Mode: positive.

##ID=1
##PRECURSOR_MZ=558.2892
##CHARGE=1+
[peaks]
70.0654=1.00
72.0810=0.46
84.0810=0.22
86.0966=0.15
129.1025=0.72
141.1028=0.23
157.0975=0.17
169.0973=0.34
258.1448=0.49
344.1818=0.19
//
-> Fragments with one fitting formula: 169.0973 C8H13N2O2+, 157.0975 C7H13N2O2+, 141.1028 C7H13N2O+, 129.1025 C6H13N2O+, 86.0966 C5H12N+, 84.0810 C5H10N+, 72.0810 C4H10N+, 70.0654 C4H8N+. Eluted at 0.8 min.

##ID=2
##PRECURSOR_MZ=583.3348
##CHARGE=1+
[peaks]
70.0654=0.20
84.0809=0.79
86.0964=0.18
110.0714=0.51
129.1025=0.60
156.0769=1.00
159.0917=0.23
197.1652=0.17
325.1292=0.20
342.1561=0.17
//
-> Best ion formula, uncertain: C29H43N8O5+. Confidence 0.61. Eluted at 0.9 min.
Peak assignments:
- m/z 70.0654 C4H8N+
- m/z 84.0809 C5H10N+
- m/z 86.0964 C5H12N+
- m/z 110.0714 C5H8N3+
- m/z 129.1025 C6H13N2O+
- m/z 156.0769 C6H10N3O2+
- m/z 159.0917 C10H11N2+
- m/z 197.1652 C11H21N2O+
- m/z 325.1292 C17H17N4O3+
- m/z 342.1561 C17H20N5O3+

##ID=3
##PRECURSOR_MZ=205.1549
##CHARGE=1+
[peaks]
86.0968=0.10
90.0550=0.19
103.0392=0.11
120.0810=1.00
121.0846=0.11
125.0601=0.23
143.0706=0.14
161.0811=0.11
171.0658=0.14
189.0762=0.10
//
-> Best ion formula, uncertain: C9H21N2O3+. Confidence 0.57. Eluted at 0.9 min.
Peak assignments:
- m/z 86.0968 C5H12N+
- m/z 90.0550 C3H8NO2+
- m/z 103.0392 C4H7O3+
- m/z 120.0810 C8H10N+ loss of CH11NO3

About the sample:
Listed for the study as a whole: Bacteroides vulgatus ATCC 8482, Bacteroides uniformis, Bacteroides salanitronis DSM 18170, Bacteroides massiliensis
Acquired on: Q Exactive
Preparation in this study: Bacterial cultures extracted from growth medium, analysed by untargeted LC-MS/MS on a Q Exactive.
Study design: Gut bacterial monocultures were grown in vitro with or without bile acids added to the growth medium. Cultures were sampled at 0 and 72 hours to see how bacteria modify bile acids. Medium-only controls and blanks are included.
Run details: time: 72 h; strain: Fusobacterium mortiferum; material: bacterial culture; treatment: bile acids added
Data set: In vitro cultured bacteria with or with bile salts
Keywords: Bile acids, Mono-culture
Repository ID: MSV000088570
